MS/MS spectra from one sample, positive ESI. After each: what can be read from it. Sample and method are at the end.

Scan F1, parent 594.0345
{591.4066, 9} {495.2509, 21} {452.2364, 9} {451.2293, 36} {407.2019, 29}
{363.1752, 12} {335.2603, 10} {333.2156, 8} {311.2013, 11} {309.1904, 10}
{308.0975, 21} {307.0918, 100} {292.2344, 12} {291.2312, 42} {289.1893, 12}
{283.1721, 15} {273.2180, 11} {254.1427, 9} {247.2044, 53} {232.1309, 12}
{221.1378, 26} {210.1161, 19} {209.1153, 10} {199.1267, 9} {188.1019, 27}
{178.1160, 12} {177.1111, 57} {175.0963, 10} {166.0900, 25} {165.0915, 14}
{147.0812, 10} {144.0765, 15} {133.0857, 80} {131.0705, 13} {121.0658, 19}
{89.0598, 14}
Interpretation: Small ions: 133.0857 C6H13O3+, 131.0705 C6H11O3+, 89.0598 C4H9O2+. Formula: undetermined. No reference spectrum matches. RT 6.8 min.

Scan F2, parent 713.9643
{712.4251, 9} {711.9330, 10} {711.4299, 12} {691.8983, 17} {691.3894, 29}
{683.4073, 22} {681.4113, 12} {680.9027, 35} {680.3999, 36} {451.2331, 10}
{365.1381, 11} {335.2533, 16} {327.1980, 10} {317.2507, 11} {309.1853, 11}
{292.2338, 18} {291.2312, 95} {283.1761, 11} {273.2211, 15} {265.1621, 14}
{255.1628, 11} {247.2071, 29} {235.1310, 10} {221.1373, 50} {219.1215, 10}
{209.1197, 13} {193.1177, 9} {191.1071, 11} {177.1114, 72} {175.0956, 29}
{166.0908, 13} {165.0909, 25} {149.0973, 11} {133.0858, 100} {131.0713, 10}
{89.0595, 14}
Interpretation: Small ions: 133.0858 C6H13O3+, 89.0595 C4H9O2+. Formula: undetermined. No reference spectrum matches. RT 7.0 min.

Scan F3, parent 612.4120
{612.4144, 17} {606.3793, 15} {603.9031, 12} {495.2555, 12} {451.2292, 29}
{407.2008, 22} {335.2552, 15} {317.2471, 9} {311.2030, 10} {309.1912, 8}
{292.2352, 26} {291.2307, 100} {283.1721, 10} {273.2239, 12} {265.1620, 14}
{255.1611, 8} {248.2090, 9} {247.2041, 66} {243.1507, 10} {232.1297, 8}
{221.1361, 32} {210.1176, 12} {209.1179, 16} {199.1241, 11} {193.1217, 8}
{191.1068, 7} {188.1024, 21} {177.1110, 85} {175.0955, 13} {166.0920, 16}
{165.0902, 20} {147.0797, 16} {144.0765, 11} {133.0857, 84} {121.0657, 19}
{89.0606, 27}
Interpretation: Small ions: 133.0857 C6H13O3+. Formula: undetermined. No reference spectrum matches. RT 7.0 min.

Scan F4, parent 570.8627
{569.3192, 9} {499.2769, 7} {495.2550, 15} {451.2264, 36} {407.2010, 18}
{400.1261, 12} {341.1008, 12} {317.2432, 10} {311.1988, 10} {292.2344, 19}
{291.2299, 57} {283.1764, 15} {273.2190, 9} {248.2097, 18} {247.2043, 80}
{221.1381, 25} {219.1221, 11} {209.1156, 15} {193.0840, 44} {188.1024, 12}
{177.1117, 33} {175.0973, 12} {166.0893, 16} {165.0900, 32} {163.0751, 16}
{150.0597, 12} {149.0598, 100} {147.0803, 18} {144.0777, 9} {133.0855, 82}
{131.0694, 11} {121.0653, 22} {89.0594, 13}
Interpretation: Small ions: 133.0855 C6H13O3+, 89.0594 C4H9O2+. Formula: undetermined. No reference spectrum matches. RT 7.1 min.

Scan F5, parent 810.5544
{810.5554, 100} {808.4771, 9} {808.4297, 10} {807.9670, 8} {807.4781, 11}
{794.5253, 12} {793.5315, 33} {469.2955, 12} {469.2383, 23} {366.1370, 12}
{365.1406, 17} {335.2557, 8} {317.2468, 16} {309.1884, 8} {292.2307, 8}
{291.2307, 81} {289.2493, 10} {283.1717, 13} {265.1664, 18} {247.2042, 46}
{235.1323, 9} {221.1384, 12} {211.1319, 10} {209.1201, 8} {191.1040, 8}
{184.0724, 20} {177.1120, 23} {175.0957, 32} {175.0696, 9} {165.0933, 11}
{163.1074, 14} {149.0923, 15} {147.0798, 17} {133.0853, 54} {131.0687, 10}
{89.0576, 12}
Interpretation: Best ion formula, uncertain: C41H80NO14+. Likely class: Phenol ethers. RT 7.2 min.
Peaks:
- 133.0853 C6H13O3+
- 147.0798 C10H11O+
- 175.0957 C8H15O4+
- 177.1120 C8H17O4+
- 184.0724 C9H12O4+•
- 209.1201 C15H15N+•
- 211.1319 C12H19O3+
- 221.1384 C10H21O5+
- 235.1323 C14H19O3+
- 247.2042 C17H27O+
- 265.1664 C15H23NO3+•
- 291.2307 C19H31O2+
- 309.1884 C14H29O7+
- 317.2468 C21H33O2+
- 335.2557 C21H35O3+
- 366.1370 C14H24NO10+
- 793.5315 C41H77O14+ (loss of NH3)
- 794.5253 C40H76NO14+ (loss of CH4)
- 810.5554 precursor

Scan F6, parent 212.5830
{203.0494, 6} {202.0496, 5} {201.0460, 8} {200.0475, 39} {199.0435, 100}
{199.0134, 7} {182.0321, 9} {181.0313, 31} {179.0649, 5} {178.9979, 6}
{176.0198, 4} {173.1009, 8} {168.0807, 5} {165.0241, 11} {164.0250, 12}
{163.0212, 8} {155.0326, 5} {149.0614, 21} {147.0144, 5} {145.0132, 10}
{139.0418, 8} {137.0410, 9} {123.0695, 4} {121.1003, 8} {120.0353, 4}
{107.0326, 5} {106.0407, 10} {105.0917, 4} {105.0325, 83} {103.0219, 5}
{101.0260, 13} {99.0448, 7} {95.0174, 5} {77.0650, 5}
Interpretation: Formula: undetermined. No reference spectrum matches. RT 7.2 min.

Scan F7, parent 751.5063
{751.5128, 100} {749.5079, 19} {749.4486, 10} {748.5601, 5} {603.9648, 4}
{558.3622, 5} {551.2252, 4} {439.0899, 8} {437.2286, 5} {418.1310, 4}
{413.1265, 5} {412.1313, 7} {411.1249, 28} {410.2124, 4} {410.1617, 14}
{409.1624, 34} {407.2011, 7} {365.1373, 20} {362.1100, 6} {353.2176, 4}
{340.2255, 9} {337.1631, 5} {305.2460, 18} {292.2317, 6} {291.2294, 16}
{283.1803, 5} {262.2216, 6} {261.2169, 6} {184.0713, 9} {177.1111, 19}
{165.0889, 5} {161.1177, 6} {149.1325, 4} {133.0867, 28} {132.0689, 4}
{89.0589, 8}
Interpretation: Small ions: 149.1325 C11H17+, 89.0589 C4H9O2+. Formula: undetermined. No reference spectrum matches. RT 7.2 min.

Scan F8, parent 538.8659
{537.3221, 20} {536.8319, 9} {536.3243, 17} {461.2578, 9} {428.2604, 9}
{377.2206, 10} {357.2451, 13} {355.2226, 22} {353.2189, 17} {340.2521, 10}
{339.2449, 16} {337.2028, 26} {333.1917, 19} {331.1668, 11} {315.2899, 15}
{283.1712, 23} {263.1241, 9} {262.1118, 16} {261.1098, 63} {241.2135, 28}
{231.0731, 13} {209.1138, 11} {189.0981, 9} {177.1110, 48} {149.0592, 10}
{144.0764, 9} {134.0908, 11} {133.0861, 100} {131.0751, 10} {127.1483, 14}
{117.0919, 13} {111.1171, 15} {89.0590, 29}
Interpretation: Small ions: 133.0861 C6H13O3+, 127.1483 C9H19+, 111.1171 C8H15+, 89.0590 C4H9O2+. Formula: undetermined. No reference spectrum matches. RT 7.3 min.

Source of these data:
Instrument: maXis
Study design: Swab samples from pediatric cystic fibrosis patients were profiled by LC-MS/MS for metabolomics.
This injection: method: maXis LC-MS/MS; run type: blank
Study: Pediatric CF samples
